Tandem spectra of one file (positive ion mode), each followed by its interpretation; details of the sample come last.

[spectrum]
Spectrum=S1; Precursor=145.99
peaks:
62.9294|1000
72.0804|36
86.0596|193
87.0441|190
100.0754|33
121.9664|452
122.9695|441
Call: Likely inorganic or metal-containing ion. Confidence 0.80. Eluted at 821 s.

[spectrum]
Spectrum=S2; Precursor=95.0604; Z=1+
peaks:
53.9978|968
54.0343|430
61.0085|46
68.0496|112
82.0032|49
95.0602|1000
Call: Fragments with one fitting formula: 68.0496 C4H6N+, 54.0343 C3H4N+. Formula: undetermined. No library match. Eluted at 821 s.

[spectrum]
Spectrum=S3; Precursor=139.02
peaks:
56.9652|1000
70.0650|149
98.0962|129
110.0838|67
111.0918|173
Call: Formula: undetermined. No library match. Eluted at 823 s.

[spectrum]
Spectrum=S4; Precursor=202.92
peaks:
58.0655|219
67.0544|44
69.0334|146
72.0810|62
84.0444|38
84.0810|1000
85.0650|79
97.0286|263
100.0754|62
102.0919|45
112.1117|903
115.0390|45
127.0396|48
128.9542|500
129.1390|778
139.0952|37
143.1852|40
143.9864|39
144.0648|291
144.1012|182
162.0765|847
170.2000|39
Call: Formula: undetermined. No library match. Eluted at 824 s.

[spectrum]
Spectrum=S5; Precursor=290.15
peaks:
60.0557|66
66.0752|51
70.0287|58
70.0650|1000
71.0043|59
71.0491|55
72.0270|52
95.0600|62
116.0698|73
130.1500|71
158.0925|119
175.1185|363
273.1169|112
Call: Fragments with one fitting formula: 158.0925 C6H12N3O2+, 95.0600 C5H7N2+, 71.0491 C4H7O+, 70.0650 C4H8N+, 70.0287 C3H4NO+. Commonly read as 70.0650 (proline immonium), though other structures fit. Formula: undetermined. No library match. Eluted at 825 s.

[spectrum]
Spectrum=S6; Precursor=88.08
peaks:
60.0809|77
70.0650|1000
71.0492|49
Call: Formula: undetermined. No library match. Eluted at 826 s.

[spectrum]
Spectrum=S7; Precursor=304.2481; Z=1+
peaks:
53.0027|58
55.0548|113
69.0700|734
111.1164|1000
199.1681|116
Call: Fragments with one fitting formula: 111.1164 C8H15+, 69.0700 C5H9+. Formula: undetermined. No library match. Eluted at 827 s.

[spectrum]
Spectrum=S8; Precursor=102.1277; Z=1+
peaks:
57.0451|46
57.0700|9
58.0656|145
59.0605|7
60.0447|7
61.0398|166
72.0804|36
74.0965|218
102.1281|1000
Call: Fragments with one fitting formula: 74.0965 C4H12N+, 72.0804 C4H10N+, 58.0656 C3H8N+. Formula: undetermined. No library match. Eluted at 827 s.

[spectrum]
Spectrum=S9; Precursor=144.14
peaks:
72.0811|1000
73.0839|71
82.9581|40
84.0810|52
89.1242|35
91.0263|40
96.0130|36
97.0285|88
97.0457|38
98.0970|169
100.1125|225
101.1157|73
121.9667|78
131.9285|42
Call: Fragments with one fitting formula: 100.1125 C6H14N+, 84.0810 C5H10N+, 72.0811 C4H10N+. Formula: undetermined. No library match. Eluted at 828 s.

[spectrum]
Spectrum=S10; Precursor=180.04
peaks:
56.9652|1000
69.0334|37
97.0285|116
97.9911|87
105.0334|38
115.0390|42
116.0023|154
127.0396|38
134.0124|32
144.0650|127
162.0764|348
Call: Fragments with one fitting formula: 97.0285 C5H5O2+. Formula: undetermined. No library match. Eluted at 829 s.

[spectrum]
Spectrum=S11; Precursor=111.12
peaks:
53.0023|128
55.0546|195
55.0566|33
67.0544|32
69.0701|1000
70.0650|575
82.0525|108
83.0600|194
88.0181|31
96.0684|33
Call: Formula: undetermined. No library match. Eluted at 829 s.

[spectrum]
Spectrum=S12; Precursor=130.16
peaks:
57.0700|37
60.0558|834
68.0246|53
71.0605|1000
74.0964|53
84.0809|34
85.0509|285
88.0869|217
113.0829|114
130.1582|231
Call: Fragments with one fitting formula: 74.0964 C4H12N+. Formula: undetermined. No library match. Eluted at 829 s.

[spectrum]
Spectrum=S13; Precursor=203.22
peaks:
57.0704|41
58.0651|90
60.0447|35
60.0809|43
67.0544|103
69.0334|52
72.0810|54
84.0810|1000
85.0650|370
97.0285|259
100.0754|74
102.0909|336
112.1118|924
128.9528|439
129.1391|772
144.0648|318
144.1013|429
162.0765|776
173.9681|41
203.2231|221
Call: Formula: undetermined. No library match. Eluted at 830 s.

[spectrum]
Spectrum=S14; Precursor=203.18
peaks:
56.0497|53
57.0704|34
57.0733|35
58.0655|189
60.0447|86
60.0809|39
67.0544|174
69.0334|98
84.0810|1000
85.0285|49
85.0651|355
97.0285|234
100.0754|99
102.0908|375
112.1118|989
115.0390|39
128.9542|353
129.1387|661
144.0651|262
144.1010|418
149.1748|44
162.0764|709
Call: Fragments with one fitting formula: 67.0544 C5H7+. Formula: undetermined. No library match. Eluted at 830 s.

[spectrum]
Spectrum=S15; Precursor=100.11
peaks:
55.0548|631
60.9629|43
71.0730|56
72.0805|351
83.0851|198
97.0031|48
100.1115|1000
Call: Fragments with one fitting formula: 83.0851 C6H11+, 72.0805 C4H10N+. Formula: undetermined. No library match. Eluted at 831 s.

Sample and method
Organism: Homo sapiens
Instrument: Q Exactive
Clinical group: resistant hypertension patients
Material: urine
Method: pHILIC, Q Exactive, positive mode MS/MS
Extract: chloroform/methanol/water (1:3:1)
Smoking: NonSmoker
Data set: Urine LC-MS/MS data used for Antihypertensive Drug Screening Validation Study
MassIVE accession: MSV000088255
